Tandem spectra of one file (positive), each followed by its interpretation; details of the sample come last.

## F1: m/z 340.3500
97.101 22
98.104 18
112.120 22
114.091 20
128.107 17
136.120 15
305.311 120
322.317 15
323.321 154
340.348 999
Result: By mass alone: 128.107 C7H14NO+, 114.091 C6H12NO+, 97.101 C7H13+. Retention time: 13.6 min.

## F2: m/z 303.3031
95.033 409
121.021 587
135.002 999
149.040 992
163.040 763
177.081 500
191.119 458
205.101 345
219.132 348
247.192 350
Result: Composition C22H39+; not identified further. This scan alone may not settle the call. Some main peaks are unassigned, so the spectrum may be mixed. Retention time: 13.7 min.

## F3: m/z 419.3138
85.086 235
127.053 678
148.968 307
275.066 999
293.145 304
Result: Ion formula probably C26H43O4+. Some main peaks are unassigned, so the spectrum may be mixed. Retention time: 13.6 min.

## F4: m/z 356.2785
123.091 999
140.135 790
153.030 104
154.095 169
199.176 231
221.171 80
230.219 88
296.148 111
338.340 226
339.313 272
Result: Ion formula probably C20H38NO4+. This scan alone may not settle the call. Some main peaks are unassigned, so the spectrum may be mixed. Retention time: 13.2 min.

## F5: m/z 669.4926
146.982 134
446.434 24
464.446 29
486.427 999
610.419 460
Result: Precursor loses C3H9N to 610.419. Tentatively the lipid SM 30:1;O2 (C35H71N2O6P, [M+Na]+). Retention time: 13.4 min.

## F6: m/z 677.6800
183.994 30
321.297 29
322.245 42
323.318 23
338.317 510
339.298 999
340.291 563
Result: Ion formula probably C44H87N2O2+. What was isolated is the M+2 isotope of that ion. Retention time: 13.6 min.

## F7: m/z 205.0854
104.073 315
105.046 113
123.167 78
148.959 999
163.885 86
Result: Ion formula probably C12H13O3+. This scan alone may not settle the call. Some main peaks are unassigned, so the spectrum may be mixed. Retention time: 13.1 min.

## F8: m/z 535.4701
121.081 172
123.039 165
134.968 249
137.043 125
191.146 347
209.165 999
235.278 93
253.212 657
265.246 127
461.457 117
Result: Composition C34H63O4+; not identified further. This scan alone may not settle the call. Some main peaks are unassigned, so the spectrum may be mixed. Retention time: 13.6 min.

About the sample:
Species: Homo sapiens
MS platform: LTQ Velos ETD
Run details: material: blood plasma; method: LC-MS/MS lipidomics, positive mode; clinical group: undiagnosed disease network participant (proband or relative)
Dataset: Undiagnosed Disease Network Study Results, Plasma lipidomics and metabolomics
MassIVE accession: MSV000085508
